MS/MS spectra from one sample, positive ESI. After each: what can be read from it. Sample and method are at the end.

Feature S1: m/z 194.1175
(58.066, 199) C3H8N+ (C8H8O2 lost); (63.067, 27); (84.960, 40); (118.027, 35); (120.041, 31); (135.044, 633) C8H7O2+ (C3H9N lost); (170.914, 42); (188.924, 145); (194.117, 999) precursor.
What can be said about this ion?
Tentatively (4-carboxyphenyl)methyl-trimethylazanium, C[N+](C)(C)Cc1ccc(C(=O)O)cc1 or a related isomer (C11H16NO2, [M]+). RT = 748 s.
Possible structures for C11H16NO2 [M]+ (probability): 39% (4-carboxyphenyl)methyl-trimethylazanium, C[N+](C)(C)Cc1ccc(C(=O)O)cc1; 3% (3-carboxyphenyl)methyl-trimethylazanium, C[N+](C)(C)Cc1cccc(C(=O)O)c1; 58% none of these

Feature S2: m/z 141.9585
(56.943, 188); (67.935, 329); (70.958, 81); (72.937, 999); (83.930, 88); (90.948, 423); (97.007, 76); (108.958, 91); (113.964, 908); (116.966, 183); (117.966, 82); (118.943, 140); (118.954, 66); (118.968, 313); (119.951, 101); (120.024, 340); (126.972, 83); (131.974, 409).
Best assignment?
Likely inorganic or metal-containing ion. RT = 744 s

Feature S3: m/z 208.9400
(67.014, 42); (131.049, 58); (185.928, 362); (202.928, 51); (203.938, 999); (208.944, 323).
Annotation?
Likely inorganic or metal-containing ion. A better scan would help confirm this. RT = 747 s

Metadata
Sample origin: Rattus
Mass spectrometer: Q Exactive
Preparation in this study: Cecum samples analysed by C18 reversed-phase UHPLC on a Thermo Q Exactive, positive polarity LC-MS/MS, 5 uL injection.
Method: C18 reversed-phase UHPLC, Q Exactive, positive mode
Material: cecum
Title: SEED - Rat Cecum
Keywords: SEED, CMI, rat, cecum
MassIVE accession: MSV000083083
